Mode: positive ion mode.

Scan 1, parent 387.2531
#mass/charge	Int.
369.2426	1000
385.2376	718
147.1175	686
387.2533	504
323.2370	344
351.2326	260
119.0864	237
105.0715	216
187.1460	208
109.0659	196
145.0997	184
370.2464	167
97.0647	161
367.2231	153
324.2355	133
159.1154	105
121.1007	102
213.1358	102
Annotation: Likely formula C24H34O4 ([M+H]+, ion C24H35O4+). A better scan would help confirm this. Elutes at 210 s.
Peaks:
- 97.0647 C6H9O+
- 109.0659 C7H9O+
- 119.0864 C9H11+
- 121.1007 C9H13+
- 147.1175 C11H15+
- 323.2370 C23H31O+
- 351.2326 C24H31O2+
- 369.2426 C24H33O3+
- 387.2533 C24H35O4+ (precursor)

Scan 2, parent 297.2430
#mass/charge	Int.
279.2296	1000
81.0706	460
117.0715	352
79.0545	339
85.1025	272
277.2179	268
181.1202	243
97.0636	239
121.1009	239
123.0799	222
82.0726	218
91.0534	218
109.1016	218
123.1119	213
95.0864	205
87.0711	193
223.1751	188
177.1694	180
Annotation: Ion formula C18H33O3+; adduct and structure open. Much of the strong signal is not assigned to this ion. Elutes at 214 s.

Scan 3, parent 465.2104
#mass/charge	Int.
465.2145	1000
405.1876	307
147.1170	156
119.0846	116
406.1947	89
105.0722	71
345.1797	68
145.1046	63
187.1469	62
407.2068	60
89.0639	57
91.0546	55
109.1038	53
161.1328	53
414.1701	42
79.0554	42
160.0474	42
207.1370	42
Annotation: Ion formula probably C22H34NaO9+. Elutes at 204 s.
Peaks:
- 79.0554 C6H7+
- 91.0546 C7H7+
- 147.1170 C11H15+
- 161.1328 C12H17+
- 207.1370 C11H20NaO2+
- 405.1876 C20H30NaO7+
- 406.1947 C20H31NaO7+•
- 465.2145 C22H34NaO9+ (precursor)

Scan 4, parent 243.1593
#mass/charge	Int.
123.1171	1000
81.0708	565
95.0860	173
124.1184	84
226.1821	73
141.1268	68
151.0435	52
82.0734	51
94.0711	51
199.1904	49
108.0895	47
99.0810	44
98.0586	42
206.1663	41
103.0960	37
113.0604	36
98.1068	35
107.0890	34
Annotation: Ion formula C13H23O4+; adduct and structure open. A better scan would help confirm this. Elutes at 213 s.
Peaks:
- 81.0708 C6H9+
- 95.0860 C7H11+
- 99.0810 C6H11O+
- 123.1171 C9H15+
- 141.1268 C9H17O+

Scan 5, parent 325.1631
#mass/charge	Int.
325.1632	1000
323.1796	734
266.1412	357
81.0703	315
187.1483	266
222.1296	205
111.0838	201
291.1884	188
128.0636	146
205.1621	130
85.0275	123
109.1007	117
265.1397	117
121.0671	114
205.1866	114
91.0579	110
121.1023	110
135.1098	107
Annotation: Ion formula probably C15H26NaO6+. A better scan would help confirm this. Elutes at 213 s.

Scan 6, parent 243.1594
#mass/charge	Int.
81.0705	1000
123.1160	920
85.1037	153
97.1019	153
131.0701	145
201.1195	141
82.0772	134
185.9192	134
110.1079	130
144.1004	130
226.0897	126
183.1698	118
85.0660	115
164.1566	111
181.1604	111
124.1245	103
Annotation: Likely formula C13H22O4 ([M+H]+, ion C13H23O4+). Elutes at 213 s.
Peaks:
- 81.0705 C6H9+
- 85.0660 C5H9O+
- 97.1019 C7H13+
- 123.1160 C9H15+
- 131.0701 C6H11O3+
- 181.1604 C12H21O+

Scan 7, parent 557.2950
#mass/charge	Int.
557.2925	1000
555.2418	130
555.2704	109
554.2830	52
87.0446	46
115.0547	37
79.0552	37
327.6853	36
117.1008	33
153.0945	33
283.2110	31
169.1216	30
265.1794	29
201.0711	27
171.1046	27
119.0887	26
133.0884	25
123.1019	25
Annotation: Low-mass fragments fit 115.0547 C9H7+, 87.0446 C4H7O2+, 79.0552 C6H7+. Elutes at 206 s.

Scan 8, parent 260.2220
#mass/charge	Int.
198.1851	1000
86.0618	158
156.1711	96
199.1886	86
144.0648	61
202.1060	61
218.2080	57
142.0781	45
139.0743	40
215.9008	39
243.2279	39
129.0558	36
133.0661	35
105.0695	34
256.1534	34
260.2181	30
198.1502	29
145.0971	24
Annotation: Candidate ion formulas, none certain: C14H30NO3+ (41% of fragment height). Elutes at 201 s.

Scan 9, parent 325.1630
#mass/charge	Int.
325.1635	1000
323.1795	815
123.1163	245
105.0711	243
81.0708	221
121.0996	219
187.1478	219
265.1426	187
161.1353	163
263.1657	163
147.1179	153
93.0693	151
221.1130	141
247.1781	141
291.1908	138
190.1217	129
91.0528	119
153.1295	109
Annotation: Ion formula probably C15H26NaO6+. A better scan would help confirm this. Elutes at 214 s.
Peaks:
- 81.0708 C6H9+
- 93.0693 C7H9+
- 105.0711 C8H9+
- 123.1163 C9H15+
- 147.1179 C11H15+
- 187.1478 C14H19+
- 265.1426 C13H22NaO4+
- 325.1635 C15H26NaO6+ (precursor)

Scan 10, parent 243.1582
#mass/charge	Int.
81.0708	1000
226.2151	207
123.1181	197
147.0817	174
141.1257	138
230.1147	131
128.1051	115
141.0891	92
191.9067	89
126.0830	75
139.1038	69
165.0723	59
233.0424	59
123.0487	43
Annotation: Ion formula probably C13H23O4+. Elutes at 211 s.
Peaks:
- 81.0708 C6H9+
- 123.1181 C9H15+
- 147.0817 C10H11O+

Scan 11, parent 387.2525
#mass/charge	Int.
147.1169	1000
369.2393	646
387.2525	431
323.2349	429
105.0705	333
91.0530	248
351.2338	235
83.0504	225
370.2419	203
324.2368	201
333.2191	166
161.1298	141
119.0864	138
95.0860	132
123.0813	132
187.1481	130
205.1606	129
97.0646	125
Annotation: Ion formula probably C24H35O4+. Elutes at 212 s.

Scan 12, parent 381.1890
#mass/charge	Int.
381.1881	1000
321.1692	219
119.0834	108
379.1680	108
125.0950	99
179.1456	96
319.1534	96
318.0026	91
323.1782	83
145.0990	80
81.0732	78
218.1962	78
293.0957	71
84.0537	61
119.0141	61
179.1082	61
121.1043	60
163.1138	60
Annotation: Neutral losses: C2H4O2 to 321.1692. Elutes at 204 s.

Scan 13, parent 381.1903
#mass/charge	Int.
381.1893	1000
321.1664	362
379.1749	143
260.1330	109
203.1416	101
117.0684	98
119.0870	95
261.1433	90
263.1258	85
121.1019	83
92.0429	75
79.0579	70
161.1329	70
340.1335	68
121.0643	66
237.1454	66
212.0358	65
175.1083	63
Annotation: Ion formula C18H30NaO7+; adduct and structure open. A better scan would help confirm this. Elutes at 205 s.

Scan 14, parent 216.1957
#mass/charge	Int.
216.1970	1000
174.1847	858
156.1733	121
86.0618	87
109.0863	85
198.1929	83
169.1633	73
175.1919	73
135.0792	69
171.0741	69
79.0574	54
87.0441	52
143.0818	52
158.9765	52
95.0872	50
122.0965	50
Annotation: Ion formula probably C12H26NO2+. The call may need more than this one scan. Elutes at 201 s.
Peaks:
- 87.0441 C4H7O2+
- 174.1847 C10H24NO+
- 216.1970 C12H26NO2+ (precursor)

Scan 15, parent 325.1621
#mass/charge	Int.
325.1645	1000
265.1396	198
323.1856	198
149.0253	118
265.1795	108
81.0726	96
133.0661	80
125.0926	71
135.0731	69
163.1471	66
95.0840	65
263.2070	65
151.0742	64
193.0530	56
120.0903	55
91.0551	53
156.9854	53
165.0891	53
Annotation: Ion formula probably C15H26NaO6+. Elutes at 212 s.

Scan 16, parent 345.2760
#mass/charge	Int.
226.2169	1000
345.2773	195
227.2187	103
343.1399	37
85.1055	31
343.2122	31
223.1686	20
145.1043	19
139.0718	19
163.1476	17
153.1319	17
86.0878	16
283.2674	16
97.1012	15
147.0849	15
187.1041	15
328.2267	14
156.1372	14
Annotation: Likely formula C18H36N2O4 ([M+H]+, ion C18H37N2O4+). Likely class: Carboxylic acids and derivatives. Elutes at 209 s.
Peaks:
- 226.2169 C14H28NO+
- 345.2773 C18H37N2O4+ (precursor)
Possible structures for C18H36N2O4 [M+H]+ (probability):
- CCCCCCCCCCCC(=O)NCCN(CCO)CC(=O)O: 0.51
- something else: 0.49

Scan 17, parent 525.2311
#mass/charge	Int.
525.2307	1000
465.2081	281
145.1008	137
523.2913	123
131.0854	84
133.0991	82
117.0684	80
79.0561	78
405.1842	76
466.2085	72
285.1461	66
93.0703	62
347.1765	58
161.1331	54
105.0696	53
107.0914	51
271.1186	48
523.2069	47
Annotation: Ion formula probably C24H38NaO11+. Elutes at 203 s.
Peaks:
- 93.0703 C7H9+
- 105.0696 C8H9+
- 131.0854 C10H11+
- 145.1008 C11H13+
- 161.1331 C12H17+
- 271.1186 C13H19O6+
- 285.1461 C16H22NaO3+
- 465.2081 C22H34NaO9+
- 525.2307 C24H38NaO11+ (precursor)

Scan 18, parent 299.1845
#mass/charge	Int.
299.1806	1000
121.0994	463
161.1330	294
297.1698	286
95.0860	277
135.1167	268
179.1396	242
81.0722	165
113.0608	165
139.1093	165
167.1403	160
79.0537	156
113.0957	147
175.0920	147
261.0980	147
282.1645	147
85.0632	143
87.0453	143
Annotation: Low-mass fragments fit 161.1330 C12H17+, 135.1167 C10H15+, 113.0608 C6H9O2+, 95.0860 C7H11+, 87.0453 C4H7O2+. Elutes at 202 s.

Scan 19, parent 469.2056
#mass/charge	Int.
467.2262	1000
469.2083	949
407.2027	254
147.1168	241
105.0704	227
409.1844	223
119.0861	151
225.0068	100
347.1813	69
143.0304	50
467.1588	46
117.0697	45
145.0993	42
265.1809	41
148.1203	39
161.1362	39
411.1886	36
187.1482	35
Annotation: Likely formula C21H34O10 ([M+Na]+, ion C21H34NaO10+). Another ion of the same compound would help confirm this. Elutes at 208 s.
Peaks:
- 105.0704 C8H9+
- 117.0697 C9H9+
- 119.0861 C9H11+
- 147.1168 C11H15+
- 265.1809 C16H25O3+
- 347.1813 C18H28NaO5+
- 407.2027 C20H32NaO7+
- 409.1844 C19H30NaO8+
- 469.2083 C21H34NaO10+ (precursor)

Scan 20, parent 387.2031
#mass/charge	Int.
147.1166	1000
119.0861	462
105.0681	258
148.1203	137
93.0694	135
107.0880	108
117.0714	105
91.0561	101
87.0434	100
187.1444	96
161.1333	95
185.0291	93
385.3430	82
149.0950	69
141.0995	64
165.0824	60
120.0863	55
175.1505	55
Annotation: Low-mass fragments fit 161.1333 C12H17+, 119.0861 C9H11+, 117.0714 C9H9+, 87.0434 C4H7O2+. Elutes at 206 s.

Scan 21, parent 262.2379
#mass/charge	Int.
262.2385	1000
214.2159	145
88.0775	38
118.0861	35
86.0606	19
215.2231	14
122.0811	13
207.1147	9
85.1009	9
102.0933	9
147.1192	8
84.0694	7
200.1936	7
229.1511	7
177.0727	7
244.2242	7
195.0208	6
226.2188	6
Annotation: Likely formula C14H31NO3 ([M+H]+, ion C14H32NO3+). A better scan would help confirm this. Elutes at 208 s.
Peaks:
- 85.1009 C6H13+
- 86.0606 C4H8NO+
- 118.0861 C5H12NO2+
- 122.0811 C4H12NO3+
- 214.2159 C13H28NO+
- 226.2188 C14H28NO+
- 262.2385 C14H32NO3+ (precursor)

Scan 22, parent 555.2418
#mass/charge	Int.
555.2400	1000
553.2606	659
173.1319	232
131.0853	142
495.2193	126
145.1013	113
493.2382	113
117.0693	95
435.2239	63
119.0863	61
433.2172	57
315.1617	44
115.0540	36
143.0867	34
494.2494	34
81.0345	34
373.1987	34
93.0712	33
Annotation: Neutral losses: C2H4O2 to 495.2193. Low-mass fragments fit 145.1013 C11H13+, 143.0867 C11H11+, 119.0863 C9H11+, 115.0540 C9H7+, 93.0712 C7H9+, 81.0345 C5H5O+. Elutes at 216 s.

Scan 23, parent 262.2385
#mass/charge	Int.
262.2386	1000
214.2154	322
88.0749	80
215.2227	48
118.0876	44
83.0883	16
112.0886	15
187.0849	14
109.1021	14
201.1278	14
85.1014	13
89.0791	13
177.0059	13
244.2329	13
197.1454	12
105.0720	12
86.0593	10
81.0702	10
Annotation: Ion formula C14H32NO3+; adduct and structure open. A better scan would help confirm this. Elutes at 208 s.

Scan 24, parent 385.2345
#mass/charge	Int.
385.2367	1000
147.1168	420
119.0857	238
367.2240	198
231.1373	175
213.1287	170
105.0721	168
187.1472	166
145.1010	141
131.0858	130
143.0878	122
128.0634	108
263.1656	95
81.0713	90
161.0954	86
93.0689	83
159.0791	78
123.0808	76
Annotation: Ion formula probably C24H33O4+. Elutes at 209 s.
Peaks:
- 81.0713 C6H9+
- 93.0689 C7H9+
- 119.0857 C9H11+
- 123.0808 C8H11O+
- 128.0634 C10H8+•
- 131.0858 C10H11+
- 145.1010 C11H13+
- 147.1168 C11H15+
- 161.0954 C11H13O+
- 213.1287 C15H17O+
- 231.1373 C15H19O2+
- 263.1656 C16H23O3+
- 385.2367 C24H33O4+ (precursor)

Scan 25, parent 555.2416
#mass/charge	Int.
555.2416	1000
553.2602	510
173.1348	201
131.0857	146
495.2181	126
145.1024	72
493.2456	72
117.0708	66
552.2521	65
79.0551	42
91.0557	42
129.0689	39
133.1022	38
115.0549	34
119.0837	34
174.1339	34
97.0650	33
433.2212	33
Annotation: Low-mass fragments fit 145.1024 C11H13+, 133.1022 C10H13+, 131.0857 C10H11+, 117.0708 C9H9+, 115.0549 C9H7+, 91.0557 C7H7+, 79.0551 C6H7+. Elutes at 215 s.

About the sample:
Sample origin: Homo sapiens
Instrument: maXis
Study design: Fecal samples from American Gut participants were profiled by untargeted LC-MS/MS to demonstrate feature-based molecular networking. Participants are grouped by how many types of plants they eat per week, and other lifestyle factors are recorded.
Preparation in this study: Fecal extracts analysed by untargeted LC-MS/MS on a Bruker maXis qTOF mass spectrometer.
Plant types per week: fewer than 5
Method: maXis qTOF LC-MS/MS
Material: feces
Dataset: Feature-Based Molecular Networking Workshop - American Gut subset with metadata for plant consumption
